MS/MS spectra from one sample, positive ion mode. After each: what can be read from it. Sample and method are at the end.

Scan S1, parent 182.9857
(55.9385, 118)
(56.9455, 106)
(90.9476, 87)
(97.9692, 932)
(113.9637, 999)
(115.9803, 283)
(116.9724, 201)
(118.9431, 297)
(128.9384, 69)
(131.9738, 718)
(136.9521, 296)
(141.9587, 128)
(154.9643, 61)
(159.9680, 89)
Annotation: Likely inorganic or metal-containing ion. RT 807 s.

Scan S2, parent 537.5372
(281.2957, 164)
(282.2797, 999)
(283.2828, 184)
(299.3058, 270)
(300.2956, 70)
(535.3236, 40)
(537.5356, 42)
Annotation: [M+H]+ of C34H68N2O2; a weak lead is N-[2-(hexadecanoylamino)ethyl]hexadecanamide, CCCCCCCCCCCCCCCC(=O)NCCNC(=O)CCCCCCCCCCCCCCC or something close to it. Class: Fatty Acyls. RT 718 s.
Peak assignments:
- 281.2957 C18H37N2+
- 282.2797 C18H36NO+
- 299.3058 C18H39N2O+
- 537.5356 C34H69N2O2+ precursor
Structure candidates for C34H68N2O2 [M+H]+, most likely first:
- N-[2-(hexadecanoylamino)ethyl]hexadecanamide, CCCCCCCCCCCCCCCC(=O)NCCNC(=O)CCCCCCCCCCCCCCC (0.68)
- other (0.32)

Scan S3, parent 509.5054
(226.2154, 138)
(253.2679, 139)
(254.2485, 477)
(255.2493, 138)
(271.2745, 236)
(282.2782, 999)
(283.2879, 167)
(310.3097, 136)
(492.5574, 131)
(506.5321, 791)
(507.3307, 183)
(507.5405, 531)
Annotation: Likely N-[2-(tetradecanoylamino)ethyl]hexadecanamide, CCCCCCCCCCCCCCCC(=O)NCCNC(=O)CCCCCCCCCCCCC or a close isomer (C32H64N2O2, [M+H]+). This scan alone may not settle the call. RT 672 s.
Peak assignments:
- 226.2154 C14H28NO+
- 254.2485 C16H32NO+
- 271.2745 C16H35N2O+
- 282.2782 C18H36NO+
- 310.3097 C20H40NO+ (C12H25NO lost)
Structure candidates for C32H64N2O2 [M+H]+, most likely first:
- N-[2-(tetradecanoylamino)ethyl]hexadecanamide, CCCCCCCCCCCCCCCC(=O)NCCNC(=O)CCCCCCCCCCCCC (0.71)
- other (0.29)

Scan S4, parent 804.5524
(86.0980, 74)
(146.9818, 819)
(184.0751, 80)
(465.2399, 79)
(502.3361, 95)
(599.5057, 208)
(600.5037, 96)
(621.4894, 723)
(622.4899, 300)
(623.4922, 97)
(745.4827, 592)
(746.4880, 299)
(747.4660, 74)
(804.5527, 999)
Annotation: A weak lead: PC 36:4, C44H80NO8P, [M+Na]+. RT 559 s.
Peak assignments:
- 146.9818 C2H5NaO4P+
- 184.0751 C12H10NO+
- 745.4827 C41H71NaO8P+ (C3H9N lost)
- 746.4880 C41H72NaO8P+•
- 804.5527 C44H80NNaO8P+ precursor

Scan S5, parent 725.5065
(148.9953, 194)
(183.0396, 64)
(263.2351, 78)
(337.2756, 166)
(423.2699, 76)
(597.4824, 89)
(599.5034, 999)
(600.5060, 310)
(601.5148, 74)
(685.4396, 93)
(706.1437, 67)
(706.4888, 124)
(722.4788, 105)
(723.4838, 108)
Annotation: Likely formula C41H73O8P ([M+H]+, ion C41H74O8P+). RT 750 s.
Peak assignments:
- 337.2756 C21H37O3+
- 599.5034 C39H67O4+ (C2H7O4P lost)
Structure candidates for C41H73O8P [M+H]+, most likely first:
- CCCCCC=CCC=CCCCCCCCC(=O)OCC(COP(=O)(O)OCC)OC(=O)CCCCCCCC=CCC=CCCCCC (0.30)
- CCC=CCC=CCC=CCCCCCCCCCC(=O)OC(COC(=O)CCCCCCCC=CCCCCCC)COP(=O)(O)OCC (0.09)
- other (0.61)

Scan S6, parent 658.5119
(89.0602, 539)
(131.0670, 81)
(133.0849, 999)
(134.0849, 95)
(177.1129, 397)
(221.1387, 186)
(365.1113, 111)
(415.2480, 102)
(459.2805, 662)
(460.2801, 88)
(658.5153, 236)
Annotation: Likely formula C33H68O11 ([M+NH4]+, ion C33H72NO11+). Class: Organooxygen compounds. RT 485 s.
Peak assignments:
- 89.0602 C4H9O2+
- 177.1129 C8H17O4+
- 221.1387 C10H21O5+
- 459.2805 C20H43O11+ (C13H29N lost)
- 658.5153 C33H72NO11+ precursor
Structure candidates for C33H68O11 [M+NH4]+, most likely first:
- CCCCCCCCCCCC(C)OCCOCCOCCOCCOCCOCCOCCOCCOCCOCCO (0.13)
- C13-Alcohol-10-ethoxylate, CCCCCCCCCCCCCOCCOCCOCCOCCOCCOCCOCCOCCOCCOCCO (0.11)
- other (0.76)

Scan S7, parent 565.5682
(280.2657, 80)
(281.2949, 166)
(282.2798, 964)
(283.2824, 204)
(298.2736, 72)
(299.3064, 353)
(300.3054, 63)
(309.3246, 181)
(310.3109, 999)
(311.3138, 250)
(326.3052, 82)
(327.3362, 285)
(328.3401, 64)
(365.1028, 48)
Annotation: [M+H]+ of C36H72N2O2; a weak lead is N-[2-(hexadecanoylamino)ethyl]octadecanamide, CCCCCCCCCCCCCCCCCC(=O)NCCNC(=O)CCCCCCCCCCCCCCC or something close to it. Class: Fatty Acyls. RT 785 s.
Peak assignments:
- 280.2657 C18H34NO+
- 281.2949 C18H37N2+
- 282.2798 C18H36NO+
- 298.2736 C18H36NO2+
- 299.3064 C18H39N2O+
- 309.3246 C20H41N2+
- 310.3109 C20H40NO+
- 326.3052 C20H40NO2+
- 327.3362 C20H43N2O+
Structure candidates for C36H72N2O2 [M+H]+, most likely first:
- N-[2-(hexadecanoylamino)ethyl]octadecanamide, CCCCCCCCCCCCCCCCCC(=O)NCCNC(=O)CCCCCCCCCCCCCCC (0.57)
- other (0.43)

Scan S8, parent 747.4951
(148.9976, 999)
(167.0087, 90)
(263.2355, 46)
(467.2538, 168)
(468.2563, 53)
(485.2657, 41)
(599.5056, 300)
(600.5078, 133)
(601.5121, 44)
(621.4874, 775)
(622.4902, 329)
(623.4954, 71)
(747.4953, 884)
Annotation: [M+Na]+ of C41H73O8P; a weak lead is CCCCCC=CCC=CCCCCCCCC(=O)OCC(COP(=O)(O)OCC)OC(=O)CCCCCCCC=CCC=CCCCCC or something close to it. Class: Glycerophospholipids. RT 706 s.
Peak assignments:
- 148.9976 C2H7NaO4P+
- 167.0087 C2H9NaO5P+
- 747.4953 C41H73NaO8P+ precursor
Structure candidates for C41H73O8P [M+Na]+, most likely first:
- CCCCCC=CCC=CCCCCCCCC(=O)OCC(COP(=O)(O)OCC)OC(=O)CCCCCCCC=CCC=CCCCCC (0.52)
- CCCC=CCC=CCCCCCCCC(=O)OCC(COP(=O)(O)OCC)OC(=O)CCCCCCCCCC=CCC=CCCCCC (0.07)
- CCCCC=CCC=CCCCCCCCC(=O)OCC(COP(=O)(O)OCC)OC(=O)CCCCCCCC=CCC=CCCCCCC (0.03)
- other (0.38)

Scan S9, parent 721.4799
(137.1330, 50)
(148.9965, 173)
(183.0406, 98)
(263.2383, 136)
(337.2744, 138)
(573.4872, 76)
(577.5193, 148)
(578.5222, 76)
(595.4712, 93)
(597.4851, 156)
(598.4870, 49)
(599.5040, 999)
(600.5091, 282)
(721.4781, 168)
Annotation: Likely formula C39H71O8P ([M+Na]+, ion C39H71NaO8P+). RT 669 s.
Peak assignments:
- 137.1330 C10H17+
- 148.9965 C2H7NaO4P+
- 263.2383 C18H31O+
- 337.2744 C21H37O3+
- 597.4851 C37H66NaO4+ (C2H5O4P lost)
- 599.5040 C37H68NaO4+ (C2H3O4P lost)
- 721.4781 C39H71NaO8P+ precursor
Structure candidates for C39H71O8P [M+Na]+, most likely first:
- CCC=CCC=CCC=CCCCCCCCC(=O)OC(COC(=O)CCCCCCCCCCCCCCC)COP(=O)(O)OCC (0.30)
- CCCCCC=CCCCCCCCC(=O)OCC(COP(=O)(O)OCC)OC(=O)CCCCCCCC=CCC=CCCCCCC (0.05)
- CCC=CCC=CCC=CCCCCCCCCCC(=O)OC(COC(=O)CCCCCCCCCCCCC)COP(=O)(O)OCC (0.04)
- other (0.61)

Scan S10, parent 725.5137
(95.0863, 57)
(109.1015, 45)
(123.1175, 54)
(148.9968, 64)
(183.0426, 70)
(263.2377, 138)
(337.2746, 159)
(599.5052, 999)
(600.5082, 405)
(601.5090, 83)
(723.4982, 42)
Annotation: Likely formula C41H73O8P ([M+H]+, ion C41H74O8P+). RT 703 s.
Peak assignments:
- 95.0863 C7H11+
- 109.1015 C8H13+
- 123.1175 C9H15+
- 183.0426 C5H12O5P+
- 263.2377 C18H31O+
- 337.2746 C21H37O3+
- 599.5052 C39H67O4+ (C2H7O4P lost)
Structure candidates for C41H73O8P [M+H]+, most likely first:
- CCCCCC=CCC=CCCCCCCCC(=O)OCC(COP(=O)(O)OCC)OC(=O)CCCCCCCC=CCC=CCCCCC (0.30)
- CCC=CCC=CCC=CCCCCCCCCCC(=O)OC(COC(=O)CCCCCCCC=CCCCCCC)COP(=O)(O)OCC (0.09)
- other (0.61)

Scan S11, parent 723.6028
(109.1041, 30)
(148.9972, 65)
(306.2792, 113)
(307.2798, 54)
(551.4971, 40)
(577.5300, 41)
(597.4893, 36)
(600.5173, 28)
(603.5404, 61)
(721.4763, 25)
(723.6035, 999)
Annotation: Likely formula C44H80N2O4 ([M+Na]+, ion C44H80N2NaO4+). Another ion of the same compound would help confirm this. RT 577 s.
Peak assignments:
- 551.4971 C37H63N2O+ (C7H17NaO3 lost)
- 600.5173 C42H66NO+ (C2H14NNaO3 lost)
- 603.5404 C36H72N2NaO3+ (C8H8O lost)
- 723.6035 C44H80N2NaO4+ precursor

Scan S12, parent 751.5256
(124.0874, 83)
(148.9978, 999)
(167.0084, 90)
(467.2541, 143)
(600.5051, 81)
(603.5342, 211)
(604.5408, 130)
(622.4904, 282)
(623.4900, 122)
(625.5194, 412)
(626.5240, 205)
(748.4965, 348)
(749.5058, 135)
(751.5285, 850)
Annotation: Likely formula C41H77O8P ([M+Na]+, ion C41H77NaO8P+). Class: Glycerophospholipids. RT 667 s.
Peak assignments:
- 148.9978 C2H7NaO4P+
- 167.0084 C2H9NaO5P+
- 467.2541 C23H41NaO6P+
- 751.5285 C41H77NaO8P+ precursor
Structure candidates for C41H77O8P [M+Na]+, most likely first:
- CCCCCCCCC=CCCCCCCCC(=O)OCC(COP(=O)(O)OCC)OC(=O)CCCCCCCC=CCCCCCCCC (0.30)
- CCCCCCCCC=CCCCCCCCC(=O)OCC(COP(=O)(OC)OC)OC(=O)CCCCCCCC=CCCCCCCCC (0.07)
- other (0.63)

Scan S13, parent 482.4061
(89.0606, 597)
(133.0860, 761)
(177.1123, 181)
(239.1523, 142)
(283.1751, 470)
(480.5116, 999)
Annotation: Likely formula C25H52O7 ([M+NH4]+, ion C25H56NO7+). Class: Organooxygen compounds. RT 490 s.
Peak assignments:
- 283.1751 C12H27O7+ (C13H29N lost)
Structure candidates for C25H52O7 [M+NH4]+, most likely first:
- CCCCCCCCCCCCCOCCOCCOCCOCCOCCOCCO (0.23)
- CCCCCCCCCCCC(C)OCCOCCOCCOCCOCCOCCO (in silico) (0.10)
- other (0.67)

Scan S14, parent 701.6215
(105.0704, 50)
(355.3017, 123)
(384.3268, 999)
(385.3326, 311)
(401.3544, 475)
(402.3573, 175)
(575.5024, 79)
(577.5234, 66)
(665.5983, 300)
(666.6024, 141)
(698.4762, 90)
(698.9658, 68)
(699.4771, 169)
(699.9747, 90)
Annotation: Best ion formula, uncertain: C44H81N2O4+. Class: Fatty Acyls. RT 577 s.
Peak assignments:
- 105.0704 C8H9+
- 355.3017 C25H39O+
- 384.3268 C26H42NO+
- 401.3544 C26H45N2O+
- 575.5024 C37H67O4+ (C7H14N2 lost)
- 577.5234 C37H69O4+ (C7H12N2 lost)
- 665.5983 C44H77N2O2+ (2 H2O lost)
Structure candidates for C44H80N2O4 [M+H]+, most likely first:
- CCCCCCC(O)CCCCCCCCCCC(=O)NCc1cccc(CNC(=O)CCCCCCCCCCC(O)CCCCCC)c1 (0.28)
- CCCCCCC(O)CCCCCCCCCCC(=O)NCc1ccc(CNC(=O)CCCCCCCCCCC(O)CCCCCC)cc1 (0.17)
- CCCCCCCC(O)CCCCCCCCCC(=O)NCc1cccc(CNC(=O)CCCCCCCCCC(O)CCCCCCC)c1 (0.03)
- other (0.52)

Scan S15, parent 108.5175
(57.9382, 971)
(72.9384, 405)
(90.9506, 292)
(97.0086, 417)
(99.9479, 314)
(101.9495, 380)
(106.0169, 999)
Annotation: Likely inorganic or metal-containing ion. This scan alone may not settle the call. RT 794 s.

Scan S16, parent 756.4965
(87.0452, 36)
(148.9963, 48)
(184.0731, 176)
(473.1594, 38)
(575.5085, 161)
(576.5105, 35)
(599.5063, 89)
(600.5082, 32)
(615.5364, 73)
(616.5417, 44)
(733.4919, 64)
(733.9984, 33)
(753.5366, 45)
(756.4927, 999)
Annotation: Probably LPC 36:10, C44H70NO7P, as [M+H]+. This scan alone may not settle the call. RT 619 s.
Peak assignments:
- 87.0452 C4H7O2+
- 184.0731 C5H15NO4P+
- 599.5063 C39H67O4+ (C5H4NO3P lost)
- 616.5417 C43H70NO+ (CHO6P lost)
- 756.4927 C44H71NO7P+ precursor

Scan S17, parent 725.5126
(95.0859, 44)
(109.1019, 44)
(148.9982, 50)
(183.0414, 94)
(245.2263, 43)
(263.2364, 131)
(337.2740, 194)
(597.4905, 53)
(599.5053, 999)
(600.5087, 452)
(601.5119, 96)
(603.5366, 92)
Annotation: Likely formula C41H73O8P ([M+H]+, ion C41H74O8P+). RT 670 s.
Peak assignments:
- 95.0859 C7H11+
- 109.1019 C8H13+
- 183.0414 C5H12O5P+
- 245.2263 C18H29+
- 263.2364 C18H31O+
- 337.2740 C21H37O3+
- 599.5053 C39H67O4+ (C2H7O4P lost)
- 603.5366 C39H71O4+ (C2H3O4P lost)
Structure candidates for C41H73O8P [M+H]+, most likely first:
- CCCCCC=CCC=CCCCCCCCC(=O)OCC(COP(=O)(O)OCC)OC(=O)CCCCCCCC=CCC=CCCCCC (0.30)
- CCC=CCC=CCC=CCCCCCCCCCC(=O)OC(COC(=O)CCCCCCCC=CCCCCCC)COP(=O)(O)OCC (0.09)
- other (0.61)

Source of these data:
Source given for the study: food metagenome
Acquired on: maXis
Preparation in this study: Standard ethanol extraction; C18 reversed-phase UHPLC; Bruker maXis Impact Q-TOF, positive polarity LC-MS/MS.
Study design: Global FoodOmics survey of metabolites in many fruits and vegetables, extracted with ethanol. Each run is a different food item, with no experimental treatment groups, plus blanks and a standard mix.
This injection: material: corn; extract: ethanol; method: C18 RP-UHPLC, positive mode, maXis Impact; treatment: raw
Study: GFOP - Food - Plate12 fruit vegetable
Tags: Global FoodOmics, food, fruit, vegetable, GFOP, metabolome
